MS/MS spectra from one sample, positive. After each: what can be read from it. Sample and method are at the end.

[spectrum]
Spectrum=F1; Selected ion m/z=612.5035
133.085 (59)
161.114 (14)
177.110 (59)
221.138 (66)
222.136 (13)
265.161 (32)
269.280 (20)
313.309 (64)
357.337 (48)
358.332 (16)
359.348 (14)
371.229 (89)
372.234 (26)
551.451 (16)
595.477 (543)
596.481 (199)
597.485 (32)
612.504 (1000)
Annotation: Tentatively CCCCCCCCCCCCCCCCOCCOCCOCCOCCOCCOCCOCCOCCO or a related isomer (C32H66O9, [M+NH4]+). Likely class: Organooxygen compounds. Estimated probability 0.56. Eluted at 7.9 min.
Assigned peaks: 265.161 C12H25O6+ | 313.309 C20H41O2+ | 371.229 C16H35O9+ | 595.477 C32H67O9+ (NH3 lost) | 612.504 C32H70NO9+ (precursor)
Possible structures for C32H66O9 [M+NH4]+ (probability): CCCCCCCCCCCCCCCCOCCOCCOCCOCCOCCOCCOCCOCCO 56% | something else 44%

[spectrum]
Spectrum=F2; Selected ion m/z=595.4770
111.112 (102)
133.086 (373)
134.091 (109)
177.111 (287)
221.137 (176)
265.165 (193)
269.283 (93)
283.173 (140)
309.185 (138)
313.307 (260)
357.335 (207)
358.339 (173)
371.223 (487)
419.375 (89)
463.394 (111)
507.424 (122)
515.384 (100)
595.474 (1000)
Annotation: Likely formula C32H66O9 ([M+H]+, ion C32H67O9+). Estimated probability 0.75. Eluted at 8.0 min.
Assigned peaks: 265.165 C12H25O6+ | 269.283 C18H37O+ | 283.173 C12H27O7+ | 313.307 C20H41O2+ | 357.335 C22H45O3+ | 371.223 C16H35O9+ | 419.375 C24H51O5+ (C8H16O4 lost) | 463.394 C26H55O6+ (C6H12O3 lost) | 507.424 C28H59O7+ (C4H8O2 lost) | 595.474 C32H67O9+ (precursor)
Possible structures for C32H66O9 [M+H]+ (probability): CCCCCCCCCCCCCCCCOCCOCCOCCOCCOCCOCCOCCOCCO 44% | CCCCCCCCCCCCCCCCC(O)COCCOCCOCCOCCOCCOCCOCCO 8% | CC(C)(C)OCCCCCCCCCCCCCCOCCOCCOCCOCCOCCOCCOCCO 4% | something else 44%

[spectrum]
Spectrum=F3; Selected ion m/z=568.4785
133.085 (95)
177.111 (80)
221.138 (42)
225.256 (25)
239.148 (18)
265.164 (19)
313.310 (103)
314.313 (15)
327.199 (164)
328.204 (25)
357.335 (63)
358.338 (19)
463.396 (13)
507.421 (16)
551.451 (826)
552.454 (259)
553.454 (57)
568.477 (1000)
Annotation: Tentatively CCCCCCCCCCCCCCCCOCCOCCOCCOCCOCCOCCOCCO or a related isomer (C30H62O8, [M+NH4]+). Estimated probability 0.52. Eluted at 8.0 min.
Assigned peaks: 327.199 C14H31O8+ | 551.451 C30H63O8+ (NH3 lost) | 568.477 C30H66NO8+ (precursor)
Possible structures for C30H62O8 [M+NH4]+ (probability): CCCCCCCCCCCCCCCCOCCOCCOCCOCCOCCOCCOCCO 52% | CCCCCCCCC(CCCCCC)COCCOCCOCCOCCOCCOCCOCCO 4% | something else 44%

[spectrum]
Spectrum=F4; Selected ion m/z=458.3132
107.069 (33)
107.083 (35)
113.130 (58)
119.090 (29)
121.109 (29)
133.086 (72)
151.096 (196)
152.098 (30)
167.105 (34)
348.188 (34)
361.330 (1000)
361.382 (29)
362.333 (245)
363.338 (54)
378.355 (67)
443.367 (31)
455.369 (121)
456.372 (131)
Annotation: Tentatively 2-[2-(2-pentadecoxyethoxy)ethoxy]ethyl hydrogen sulfate, CCCCCCCCCCCCCCCOCCOCCOCCOS(=O)(=O)O or a related isomer (C21H44O7S, [M+NH4]+). Estimated probability 0.59. Eluted at 7.9 min.
Assigned peaks: 113.130 C8H17+ | 133.086 C6H13O3+ | 151.096 C6H15O4+ | 361.330 C21H45O4+ (H3NO3S lost)
Possible structures for C21H44O7S [M+NH4]+ (probability): 2-[2-(2-pentadecoxyethoxy)ethoxy]ethyl hydrogen sulfate, CCCCCCCCCCCCCCCOCCOCCOCCOS(=O)(=O)O 59% | something else 41%

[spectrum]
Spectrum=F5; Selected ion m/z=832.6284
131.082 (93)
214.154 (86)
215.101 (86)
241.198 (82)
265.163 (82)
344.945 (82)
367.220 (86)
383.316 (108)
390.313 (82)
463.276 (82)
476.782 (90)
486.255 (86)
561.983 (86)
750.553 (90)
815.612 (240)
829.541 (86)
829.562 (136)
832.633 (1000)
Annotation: Composition C42H90NO14+; not identified further. A better scan would help confirm this. Eluted at 7.9 min.

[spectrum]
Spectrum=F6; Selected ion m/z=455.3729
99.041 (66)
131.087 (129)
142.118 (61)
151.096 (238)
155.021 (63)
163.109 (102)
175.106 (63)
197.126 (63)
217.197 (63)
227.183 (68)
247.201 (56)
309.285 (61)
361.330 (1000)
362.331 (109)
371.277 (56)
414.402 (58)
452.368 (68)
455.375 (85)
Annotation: Tentative composition C27H51O5+. Eluted at 7.9 min.
Assigned peaks: 151.096 C6H15O4+ | 163.109 C11H15O+ | 361.330 C21H45O4+ (C6H6O lost) | 371.277 C21H39O5+ (C6H12 lost) | 455.375 C27H51O5+ (precursor)

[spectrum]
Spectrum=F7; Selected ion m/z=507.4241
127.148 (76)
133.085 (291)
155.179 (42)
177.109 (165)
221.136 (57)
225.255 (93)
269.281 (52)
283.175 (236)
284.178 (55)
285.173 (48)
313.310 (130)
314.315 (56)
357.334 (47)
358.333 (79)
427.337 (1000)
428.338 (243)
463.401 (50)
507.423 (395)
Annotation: Tentative composition C28H59O7+. Estimated probability 0.56. Eluted at 8.0 min.
Assigned peaks: 127.148 C9H19+ | 155.179 C11H23+ | 225.255 C16H33+ | 269.281 C18H37O+ | 283.175 C12H27O7+ | 313.310 C20H41O2+ (C8H18O5 lost) | 357.334 C22H45O3+ (C6H14O4 lost) | 427.337 C25H47O5+ (C3H12O2 lost) | 463.401 C26H55O6+ (C2H4O lost) | 507.423 C28H59O7+ (precursor)
Possible structures for C28H58O7 [M+H]+ (probability): CCCCCCCCCCCCCCCCOCCOCCOCCOCCOCCOCCO 37% | something else 63%

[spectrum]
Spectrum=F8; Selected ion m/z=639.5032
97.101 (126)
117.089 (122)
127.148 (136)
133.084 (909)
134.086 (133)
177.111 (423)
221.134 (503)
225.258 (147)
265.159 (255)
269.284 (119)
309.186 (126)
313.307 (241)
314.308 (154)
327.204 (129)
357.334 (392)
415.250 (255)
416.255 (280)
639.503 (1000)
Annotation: Likely formula C34H70O10 ([M+H]+, ion C34H71O10+). Estimated probability 0.75. Eluted at 7.9 min.
Assigned peaks: 97.101 C7H13+ | 117.089 C6H13O2+ | 127.148 C9H19+ | 225.258 C16H33+ | 265.159 C19H21O+ | 269.284 C18H37O+ | 313.307 C20H41O2+ | 357.334 C22H45O3+ | 415.250 C18H39O10+ | 639.503 C34H71O10+ (precursor)
Possible structures for C34H70O10 [M+H]+ (probability): CCCCCCCCCCCCCCCCOCCOCCOCCOCCOCCOCCOCCOCCOCCO 31% | CC(C)(C)OCCCCCCCCCCCCCCOCCOCCOCCOCCOCCOCCOCCOCCO 9% | something else 60%

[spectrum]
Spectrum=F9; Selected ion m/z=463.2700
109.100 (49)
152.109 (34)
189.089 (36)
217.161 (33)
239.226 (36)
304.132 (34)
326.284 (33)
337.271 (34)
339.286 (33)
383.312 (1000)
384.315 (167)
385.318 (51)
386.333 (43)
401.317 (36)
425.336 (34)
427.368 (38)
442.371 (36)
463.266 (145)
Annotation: Tentative composition C21H44NaO7S+. Estimated probability 0.58. Eluted at 7.9 min.
Assigned peaks: 109.100 C8H13+ | 383.312 C21H44NaO4+ (SO3 lost) | 463.266 C21H44NaO7S+ (precursor)
Possible structures for C21H44O7S [M+Na]+ (probability): 2-[2-(2-pentadecoxyethoxy)ethoxy]ethyl hydrogen sulfate, CCCCCCCCCCCCCCCOCCOCCOCCOS(=O)(=O)O 38% | something else 62%

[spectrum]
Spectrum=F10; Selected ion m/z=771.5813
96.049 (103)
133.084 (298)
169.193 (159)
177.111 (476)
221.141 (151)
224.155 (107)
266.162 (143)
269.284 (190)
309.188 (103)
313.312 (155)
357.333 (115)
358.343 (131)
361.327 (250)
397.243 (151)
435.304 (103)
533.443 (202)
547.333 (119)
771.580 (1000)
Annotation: Tentative composition C40H83O13+. Estimated probability 0.58. Eluted at 7.9 min.
Assigned peaks: 133.084 C6H13O3+ | 169.193 C12H25+ | 177.111 C8H17O4+ | 269.284 C18H37O+ | 309.188 C14H29O7+ | 313.312 C20H41O2+ | 357.333 C22H45O3+ | 361.327 C21H45O4+ | 397.243 C18H37O9+ | 533.443 C30H61O7+ | 547.333 C24H51O13+ | 771.580 C40H83O13+ (precursor)
Possible structures for C40H82O13 [M+H]+ (probability): CCCCCCCCCCCCCCCCOCCOCCOCCOCCOCCOCCOCCOCCOCCOCCOCCOCCO 37% | CCCCCCCCCCCCC(CC)COCCOCCOCCOCCOCCOCCOCCOCCOCCOCCOCCOCCO 3% | something else 60%

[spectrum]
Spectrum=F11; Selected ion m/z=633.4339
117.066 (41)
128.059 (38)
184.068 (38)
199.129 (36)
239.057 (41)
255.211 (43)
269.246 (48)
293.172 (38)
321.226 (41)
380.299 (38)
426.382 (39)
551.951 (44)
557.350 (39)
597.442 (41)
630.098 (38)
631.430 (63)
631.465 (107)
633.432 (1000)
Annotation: Tentative composition C32H66KO9+. This ion alone may not settle the call. Eluted at 8.0 min.

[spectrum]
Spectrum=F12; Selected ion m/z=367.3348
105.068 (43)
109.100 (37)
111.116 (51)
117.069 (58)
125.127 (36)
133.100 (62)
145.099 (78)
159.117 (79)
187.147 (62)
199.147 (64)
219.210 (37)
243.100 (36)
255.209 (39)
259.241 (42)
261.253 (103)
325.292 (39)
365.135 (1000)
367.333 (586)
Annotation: Tentative composition C27H43+. A better scan would help confirm this. Eluted at 8.0 min.

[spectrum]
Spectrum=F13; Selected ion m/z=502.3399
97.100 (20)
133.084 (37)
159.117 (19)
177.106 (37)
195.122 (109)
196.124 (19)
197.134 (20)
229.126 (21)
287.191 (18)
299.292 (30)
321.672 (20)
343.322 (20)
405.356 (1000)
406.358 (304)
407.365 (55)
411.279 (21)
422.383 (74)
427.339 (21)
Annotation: Tentatively CCCCCCCCCCCCCCCOCCOCCOCCOCCOS(=O)(=O)O or a related isomer (C23H48O8S, [M+NH4]+). Estimated probability 0.53. Eluted at 8.0 min.
Assigned peaks: 195.122 C8H19O5+ | 405.356 C23H49O5+ (H3NO3S lost)
Possible structures for C23H48O8S [M+NH4]+ (probability): CCCCCCCCCCCCCCCOCCOCCOCCOCCOS(=O)(=O)O 53% | something else 47%

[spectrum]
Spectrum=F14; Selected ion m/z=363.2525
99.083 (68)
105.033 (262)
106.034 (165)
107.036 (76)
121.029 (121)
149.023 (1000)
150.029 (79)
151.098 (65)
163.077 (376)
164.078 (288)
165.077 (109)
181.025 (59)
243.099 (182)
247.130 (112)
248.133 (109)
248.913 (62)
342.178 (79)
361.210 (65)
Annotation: Tentatively Diheptyl phthalate, CCCCCCCOC(=O)c1ccccc1C(=O)OCCCCCCC or a related isomer (C22H34O4, [M+H]+). Estimated probability 0.53. Eluted at 8.0 min.
Assigned peaks: 105.033 C7H5O+ | 121.029 C7H5O2+ | 149.023 C8H5O3+ | 247.130 C15H19O3+ (C7H16O lost)
Possible structures for C22H34O4 [M+H]+ (probability): diheptyl benzene-1,4-dicarboxylate, CCCCCCCOC(=O)c1ccc(C(=O)OCCCCCCC)cc1 9% | bis(5-methylhexyl) benzene-1,4-dicarboxylate, CC(C)CCCCOC(=O)c1ccc(C(=O)OCCCCC(C)C)cc1 5% | Diheptyl phthalate, CCCCCCCOC(=O)c1ccccc1C(=O)OCCCCCCC 5% | bis(2,4-dimethylpentan-3-yl) benzene-1,4-dicarboxylate, CC(C)C(OC(=O)c1ccc(C(=O)OC(C(C)C)C(C)C)cc1)C(C)C 5% | bis(2-methylhexyl) benzene-1,4-dicarboxylate, CCCCC(C)COC(=O)c1ccc(C(=O)OCC(C)CCCC)cc1 3% | something else 73%

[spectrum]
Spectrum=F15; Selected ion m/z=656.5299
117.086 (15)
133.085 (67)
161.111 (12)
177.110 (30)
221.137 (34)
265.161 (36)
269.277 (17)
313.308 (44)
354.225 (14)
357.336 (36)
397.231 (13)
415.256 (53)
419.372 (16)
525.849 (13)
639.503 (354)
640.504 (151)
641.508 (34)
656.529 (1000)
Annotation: Likely formula C34H70O10 ([M+NH4]+, ion C34H74NO10+). Estimated probability 0.80. Eluted at 7.9 min.
Assigned peaks: 265.161 C12H25O6+ | 313.308 C20H41O2+ | 357.336 C22H45O3+ | 415.256 C18H39O10+ | 419.372 C24H51O5+ | 639.503 C34H71O10+ (NH3 lost) | 656.529 C34H74NO10+ (precursor)
Possible structures for C34H70O10 [M+NH4]+ (probability): CCCCCCCCCCCCCCCCOCCOCCOCCOCCOCCOCCOCCOCCOCCO 51% | something else 49%

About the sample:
Organism or sample type: Homo sapiens
Instrument: maXis
Study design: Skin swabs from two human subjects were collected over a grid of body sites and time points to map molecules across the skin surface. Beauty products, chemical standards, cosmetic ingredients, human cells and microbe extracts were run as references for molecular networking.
Material: skin swab
Dataset: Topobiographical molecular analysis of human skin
